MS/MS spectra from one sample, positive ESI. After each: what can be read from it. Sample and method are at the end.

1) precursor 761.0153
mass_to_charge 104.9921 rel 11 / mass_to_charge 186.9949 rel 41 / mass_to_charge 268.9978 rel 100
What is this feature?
Probably not a sample metabolite as such: salt cluster ion, C18H27O18Na10+. (p = 0.85). Elutes at 3.2 min.

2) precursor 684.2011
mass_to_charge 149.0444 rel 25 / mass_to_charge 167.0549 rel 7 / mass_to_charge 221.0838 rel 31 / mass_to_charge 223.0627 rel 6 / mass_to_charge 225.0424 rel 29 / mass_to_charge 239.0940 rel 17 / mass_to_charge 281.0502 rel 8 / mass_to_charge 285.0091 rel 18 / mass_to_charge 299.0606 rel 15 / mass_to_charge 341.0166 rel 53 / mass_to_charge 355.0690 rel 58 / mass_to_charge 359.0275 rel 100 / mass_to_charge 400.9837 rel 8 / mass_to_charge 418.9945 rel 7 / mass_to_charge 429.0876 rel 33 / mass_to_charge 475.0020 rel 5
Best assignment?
Reads as siloxane background ion. (p = 0.95). Elutes at 3.5 min.

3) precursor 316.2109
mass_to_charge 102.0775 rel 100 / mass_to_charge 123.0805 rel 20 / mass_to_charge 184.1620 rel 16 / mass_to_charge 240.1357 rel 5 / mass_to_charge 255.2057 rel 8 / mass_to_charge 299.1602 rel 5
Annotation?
The ion is C16H30NO5+. A better scan would help confirm this. Elutes at 4.5 min.

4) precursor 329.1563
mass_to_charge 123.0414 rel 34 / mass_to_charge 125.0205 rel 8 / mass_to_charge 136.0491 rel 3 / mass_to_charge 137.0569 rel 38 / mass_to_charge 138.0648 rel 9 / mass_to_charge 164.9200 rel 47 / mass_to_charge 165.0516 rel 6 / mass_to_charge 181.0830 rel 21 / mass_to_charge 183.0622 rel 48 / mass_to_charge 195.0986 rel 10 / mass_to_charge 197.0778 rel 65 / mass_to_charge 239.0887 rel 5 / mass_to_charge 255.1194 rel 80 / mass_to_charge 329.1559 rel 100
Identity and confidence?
Best ion formula, uncertain: C14H26NaO7+. A better scan would help confirm this. (p = 0.70). Elutes at 3.2 min.

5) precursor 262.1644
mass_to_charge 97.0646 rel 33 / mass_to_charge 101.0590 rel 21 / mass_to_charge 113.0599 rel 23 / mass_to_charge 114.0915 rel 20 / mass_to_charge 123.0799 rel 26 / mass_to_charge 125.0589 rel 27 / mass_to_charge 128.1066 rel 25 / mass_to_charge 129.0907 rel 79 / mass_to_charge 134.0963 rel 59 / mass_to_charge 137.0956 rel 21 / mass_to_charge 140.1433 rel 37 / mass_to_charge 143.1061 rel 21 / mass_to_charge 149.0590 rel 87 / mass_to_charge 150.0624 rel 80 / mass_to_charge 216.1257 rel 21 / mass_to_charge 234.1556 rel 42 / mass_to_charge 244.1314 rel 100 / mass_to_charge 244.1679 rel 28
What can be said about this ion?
Low-mass fragments fit 140.1433 C9H18N+, 114.0915 C6H12NO+, 113.0599 C6H9O2+, 97.0646 C6H9O+. Formula: undetermined. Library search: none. Elutes at 4.4 min.

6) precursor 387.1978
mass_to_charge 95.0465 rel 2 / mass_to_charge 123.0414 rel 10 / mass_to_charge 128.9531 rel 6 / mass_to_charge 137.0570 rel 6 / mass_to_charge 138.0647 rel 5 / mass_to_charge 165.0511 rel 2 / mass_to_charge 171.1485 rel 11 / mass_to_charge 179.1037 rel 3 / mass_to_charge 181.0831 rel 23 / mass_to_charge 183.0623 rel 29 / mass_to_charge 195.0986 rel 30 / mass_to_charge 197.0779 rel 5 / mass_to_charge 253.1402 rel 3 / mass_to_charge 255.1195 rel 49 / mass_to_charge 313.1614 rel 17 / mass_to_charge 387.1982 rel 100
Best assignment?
C17H32NaO8+; most likely C17H32O8 as [M+Na]+. No structure assigned. (p = 0.85). Elutes at 3.3 min.

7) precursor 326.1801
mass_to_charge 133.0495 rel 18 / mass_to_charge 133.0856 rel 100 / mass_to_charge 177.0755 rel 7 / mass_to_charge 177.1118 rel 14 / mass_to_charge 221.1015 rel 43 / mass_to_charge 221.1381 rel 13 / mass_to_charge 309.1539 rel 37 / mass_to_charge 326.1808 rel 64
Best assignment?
Mass differences fit NH3 to 309.1539. [M+NH4]+ of C13H24O8; best candidate, uncertain: 1,3,6,9,12,15,18-heptaoxacycloicosan-2-one, O=C1OCCOCCOCCOCCOCCOCCO1. (p = 0.70). Elutes at 3.9 min.
Structure candidates for C13H24O8 [M+NH4]+, most likely first: 1,3,6,9,12,15,18-heptaoxacycloicosan-2-one, O=C1OCCOCCOCCOCCOCCOCCO1: 70%; 1,4,7,10,13,16-hexaoxacyclooctadecane-2-carboxylic acid, O=C(O)C1COCCOCCOCCOCCOCCO1: 5%; other: 25%

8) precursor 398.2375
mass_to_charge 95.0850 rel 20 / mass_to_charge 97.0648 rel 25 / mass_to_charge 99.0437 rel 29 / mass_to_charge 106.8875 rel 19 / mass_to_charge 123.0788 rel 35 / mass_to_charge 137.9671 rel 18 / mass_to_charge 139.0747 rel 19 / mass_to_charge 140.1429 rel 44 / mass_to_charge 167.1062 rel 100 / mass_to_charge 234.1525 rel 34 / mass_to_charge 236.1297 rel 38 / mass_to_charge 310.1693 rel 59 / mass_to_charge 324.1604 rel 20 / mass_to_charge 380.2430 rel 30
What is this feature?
Best ion formula, uncertain: C17H36NO9+. Another ion of the same compound would help confirm this. (p = 0.68). Elutes at 4.4 min.

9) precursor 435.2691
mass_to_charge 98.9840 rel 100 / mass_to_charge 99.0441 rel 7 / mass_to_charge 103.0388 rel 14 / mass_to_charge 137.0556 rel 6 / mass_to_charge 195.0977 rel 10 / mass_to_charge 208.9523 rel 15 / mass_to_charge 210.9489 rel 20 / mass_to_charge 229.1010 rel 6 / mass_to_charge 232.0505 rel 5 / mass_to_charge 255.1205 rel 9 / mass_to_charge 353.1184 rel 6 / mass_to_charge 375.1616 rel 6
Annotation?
Low-mass fragments fit 103.0388 C4H7O3+, 99.0441 C5H7O2+. Formula: undetermined. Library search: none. Elutes at 4.1 min.

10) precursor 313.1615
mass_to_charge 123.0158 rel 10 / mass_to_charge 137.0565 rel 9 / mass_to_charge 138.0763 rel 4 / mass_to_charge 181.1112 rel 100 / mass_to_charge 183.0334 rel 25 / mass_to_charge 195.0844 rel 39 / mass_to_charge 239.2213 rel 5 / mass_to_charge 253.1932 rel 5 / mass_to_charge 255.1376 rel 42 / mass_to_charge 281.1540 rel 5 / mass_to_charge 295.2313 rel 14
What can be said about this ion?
Best ion formula, uncertain: C14H26NaO6+. A better scan would help confirm this. Much of the strong signal is not assigned to this ion. Elutes at 4.0 min.

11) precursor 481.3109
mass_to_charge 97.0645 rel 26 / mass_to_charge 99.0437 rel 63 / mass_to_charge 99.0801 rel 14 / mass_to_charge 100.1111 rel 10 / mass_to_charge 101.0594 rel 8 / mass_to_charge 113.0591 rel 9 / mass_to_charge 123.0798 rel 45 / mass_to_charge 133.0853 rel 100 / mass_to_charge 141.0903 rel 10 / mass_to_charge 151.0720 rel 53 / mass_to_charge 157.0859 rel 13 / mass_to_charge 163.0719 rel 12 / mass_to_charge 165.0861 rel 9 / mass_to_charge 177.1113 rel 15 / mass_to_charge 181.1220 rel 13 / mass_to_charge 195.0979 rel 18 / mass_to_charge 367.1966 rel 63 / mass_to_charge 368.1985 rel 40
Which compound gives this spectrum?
Low-mass fragments fit 157.0859 C8H13O3+, 100.1111 C6H14N+. Formula: undetermined. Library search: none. Elutes at 4.1 min.

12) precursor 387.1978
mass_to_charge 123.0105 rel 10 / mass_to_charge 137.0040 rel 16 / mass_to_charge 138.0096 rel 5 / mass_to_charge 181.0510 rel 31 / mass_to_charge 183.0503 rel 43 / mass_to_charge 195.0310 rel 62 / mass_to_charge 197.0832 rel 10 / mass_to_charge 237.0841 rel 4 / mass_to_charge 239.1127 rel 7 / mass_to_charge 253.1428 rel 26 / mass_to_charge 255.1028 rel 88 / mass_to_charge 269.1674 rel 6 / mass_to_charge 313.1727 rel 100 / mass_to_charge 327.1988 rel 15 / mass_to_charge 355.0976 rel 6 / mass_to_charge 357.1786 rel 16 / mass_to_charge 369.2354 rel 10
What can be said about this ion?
Best ion formula, uncertain: C17H32NaO8+. A better scan would help confirm this. Much of the strong signal is not assigned to this ion. Elutes at 4.3 min.

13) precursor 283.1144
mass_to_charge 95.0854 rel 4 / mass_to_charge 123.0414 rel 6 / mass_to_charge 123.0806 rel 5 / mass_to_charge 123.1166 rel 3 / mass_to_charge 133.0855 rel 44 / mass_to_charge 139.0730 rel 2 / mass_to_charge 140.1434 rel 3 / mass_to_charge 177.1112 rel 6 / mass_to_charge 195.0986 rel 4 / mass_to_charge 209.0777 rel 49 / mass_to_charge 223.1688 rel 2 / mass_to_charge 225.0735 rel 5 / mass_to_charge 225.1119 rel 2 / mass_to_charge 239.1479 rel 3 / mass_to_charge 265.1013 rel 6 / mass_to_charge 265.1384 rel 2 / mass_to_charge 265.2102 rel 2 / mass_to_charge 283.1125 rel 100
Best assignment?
Low-mass fragments fit 123.1166 C9H15+, 123.0806 C8H11O+, 95.0854 C7H11+. Tentative formulas, best first: C12H20NaO6+ 0.44. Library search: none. Elutes at 3.3 min.

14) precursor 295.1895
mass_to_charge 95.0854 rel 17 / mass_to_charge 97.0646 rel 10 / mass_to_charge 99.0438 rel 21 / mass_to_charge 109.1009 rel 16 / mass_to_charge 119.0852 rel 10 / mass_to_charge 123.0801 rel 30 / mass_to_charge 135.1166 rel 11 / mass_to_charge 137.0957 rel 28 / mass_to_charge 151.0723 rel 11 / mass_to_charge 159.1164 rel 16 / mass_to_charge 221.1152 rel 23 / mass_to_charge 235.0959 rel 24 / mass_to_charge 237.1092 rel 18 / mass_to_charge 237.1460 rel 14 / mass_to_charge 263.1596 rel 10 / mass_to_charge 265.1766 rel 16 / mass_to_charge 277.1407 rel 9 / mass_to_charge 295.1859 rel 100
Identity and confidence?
Low-mass fragments fit 137.0957 C9H13O+, 123.0801 C8H11O+, 109.1009 C8H13+, 99.0438 C5H7O2+, 95.0854 C7H11+. Formula: undetermined. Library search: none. Elutes at 4.5 min.

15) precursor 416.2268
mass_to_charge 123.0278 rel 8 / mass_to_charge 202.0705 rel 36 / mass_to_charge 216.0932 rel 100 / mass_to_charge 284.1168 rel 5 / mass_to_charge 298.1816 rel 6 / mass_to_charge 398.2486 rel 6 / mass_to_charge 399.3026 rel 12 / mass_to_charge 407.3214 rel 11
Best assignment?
C20H34NO8+; most likely C20H33NO8 as [M+H]+. No structure assigned. A better scan would help confirm this. (p = 0.92). Elutes at 3.9 min.
Structure candidates for C20H33NO8 [M+H]+, most likely first: COC(=O)CCC(=O)OCCN1C(C)(C)CC(OC(=O)CCC(=O)O)CC1(C)C (in silico): 16%; other: 84%

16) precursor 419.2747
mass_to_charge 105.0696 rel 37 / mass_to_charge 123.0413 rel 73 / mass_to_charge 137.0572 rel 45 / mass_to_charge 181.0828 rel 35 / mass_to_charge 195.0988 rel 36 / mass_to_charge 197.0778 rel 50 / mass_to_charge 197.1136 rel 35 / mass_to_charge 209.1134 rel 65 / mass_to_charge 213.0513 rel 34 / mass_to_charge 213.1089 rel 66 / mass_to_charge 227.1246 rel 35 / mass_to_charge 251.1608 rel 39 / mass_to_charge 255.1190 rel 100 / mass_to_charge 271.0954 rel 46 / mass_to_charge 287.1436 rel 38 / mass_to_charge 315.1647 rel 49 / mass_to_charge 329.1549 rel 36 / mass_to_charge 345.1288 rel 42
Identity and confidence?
Low-mass fragments fit 105.0696 C8H9+. Formula: undetermined. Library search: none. Elutes at 4.5 min.

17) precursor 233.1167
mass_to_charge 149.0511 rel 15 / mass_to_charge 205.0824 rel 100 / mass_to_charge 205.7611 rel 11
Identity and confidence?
The ion is C14H17O3+. A better scan would help confirm this. Much of the strong signal is not assigned to this ion. Elutes at 3.8 min.

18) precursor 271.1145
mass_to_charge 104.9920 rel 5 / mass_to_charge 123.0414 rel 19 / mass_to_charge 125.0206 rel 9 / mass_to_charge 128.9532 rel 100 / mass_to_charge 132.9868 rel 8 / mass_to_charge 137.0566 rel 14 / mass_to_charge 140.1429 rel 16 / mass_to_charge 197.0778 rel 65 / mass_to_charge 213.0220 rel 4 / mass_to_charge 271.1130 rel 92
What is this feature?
Best ion formula, uncertain: C11H20NaO6+. This spectrum alone may not be enough to confirm it. Elutes at 3.3 min.

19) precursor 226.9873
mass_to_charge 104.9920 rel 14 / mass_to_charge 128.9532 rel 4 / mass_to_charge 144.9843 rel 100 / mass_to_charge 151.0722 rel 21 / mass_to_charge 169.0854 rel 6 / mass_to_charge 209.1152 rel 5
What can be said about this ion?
Probably not a sample metabolite as such: salt cluster ion, C4H7O5Na4+. (p = 0.97). Elutes at 3.3 min.

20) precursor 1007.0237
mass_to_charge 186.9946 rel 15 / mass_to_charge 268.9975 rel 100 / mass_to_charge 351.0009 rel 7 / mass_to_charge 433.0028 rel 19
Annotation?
Probably not a sample metabolite as such: salt cluster ion, C24H36O24Na13+. (p = 0.54). Elutes at 3.2 min.

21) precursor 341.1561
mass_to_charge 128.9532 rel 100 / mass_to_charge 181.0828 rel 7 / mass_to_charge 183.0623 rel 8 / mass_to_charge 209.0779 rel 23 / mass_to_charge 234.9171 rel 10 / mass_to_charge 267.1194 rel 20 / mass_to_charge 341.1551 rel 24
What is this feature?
Best ion formula, uncertain: C15H26NaO7+. This spectrum alone may not be enough to confirm it. Much of the strong signal is not assigned to this ion. Elutes at 3.3 min.

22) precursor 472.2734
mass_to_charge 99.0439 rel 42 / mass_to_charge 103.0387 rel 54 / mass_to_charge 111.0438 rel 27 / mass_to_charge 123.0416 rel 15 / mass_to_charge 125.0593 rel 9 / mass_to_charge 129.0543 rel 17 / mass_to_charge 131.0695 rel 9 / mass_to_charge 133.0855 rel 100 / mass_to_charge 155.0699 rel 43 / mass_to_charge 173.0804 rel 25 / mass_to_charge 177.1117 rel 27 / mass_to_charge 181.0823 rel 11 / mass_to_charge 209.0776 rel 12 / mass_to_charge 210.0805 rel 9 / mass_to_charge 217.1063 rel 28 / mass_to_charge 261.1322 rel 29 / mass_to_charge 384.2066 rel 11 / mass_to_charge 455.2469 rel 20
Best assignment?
Mass differences fit NH3 to 455.2469. C20H42NO11+; most likely C20H38O11 as [M+NH4]+. No structure assigned. (p = 0.77). Elutes at 3.1 min.

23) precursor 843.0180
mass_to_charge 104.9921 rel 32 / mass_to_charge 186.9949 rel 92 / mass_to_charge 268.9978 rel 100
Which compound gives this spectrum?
Probably not a sample metabolite as such: salt cluster ion, C20H30O20Na11+. (p = 0.66). Elutes at 3.2 min.

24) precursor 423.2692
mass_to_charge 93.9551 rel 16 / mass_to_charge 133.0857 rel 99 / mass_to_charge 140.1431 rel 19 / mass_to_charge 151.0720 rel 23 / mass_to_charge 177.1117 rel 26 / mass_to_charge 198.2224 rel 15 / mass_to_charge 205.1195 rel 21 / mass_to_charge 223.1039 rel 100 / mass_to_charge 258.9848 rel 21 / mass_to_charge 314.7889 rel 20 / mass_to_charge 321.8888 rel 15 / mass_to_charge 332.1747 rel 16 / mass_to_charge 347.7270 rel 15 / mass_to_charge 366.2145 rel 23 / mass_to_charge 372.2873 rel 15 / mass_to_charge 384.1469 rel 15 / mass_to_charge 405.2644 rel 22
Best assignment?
Low-mass fragments fit 140.1431 C9H18N+, 133.0857 C6H13O3+. Formula: undetermined. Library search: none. Elutes at 3.8 min.

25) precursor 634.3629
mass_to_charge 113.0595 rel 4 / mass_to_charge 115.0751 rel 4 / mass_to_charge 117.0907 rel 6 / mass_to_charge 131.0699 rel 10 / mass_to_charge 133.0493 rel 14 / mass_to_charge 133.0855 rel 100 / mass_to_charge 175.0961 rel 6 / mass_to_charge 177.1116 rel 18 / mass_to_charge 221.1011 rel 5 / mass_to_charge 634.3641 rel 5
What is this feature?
C27H56NO15+; most likely C27H52O15 as [M+NH4]+. No structure assigned. (p = 0.88). Elutes at 4.3 min.
Structure candidates for C27H52O15 [M+NH4]+, most likely first: C=COCCOCCOCCOCCOCCOCCOCCOCCOCCOCCOCCOCCOC(=O)O (in silico): 9%; CC(=O)OCCOCCOCCOCCOCCOCCOCCOCCOCCOCCOCCOCCC(=O)O: 3%; C=COC(=O)OCCOCCOCCOCCOCCOCCOCCOCCOCCOCCOCCOCCO (in silico): 3%; other: 85%

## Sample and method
Species: Homo sapiens
Mass spectrometer: LTQ Orbitrap Velos
Material: primary lung fibroblasts
Method: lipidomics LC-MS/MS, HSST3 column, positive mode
Time: 24 h
Treatment: mock infection (control)
Study: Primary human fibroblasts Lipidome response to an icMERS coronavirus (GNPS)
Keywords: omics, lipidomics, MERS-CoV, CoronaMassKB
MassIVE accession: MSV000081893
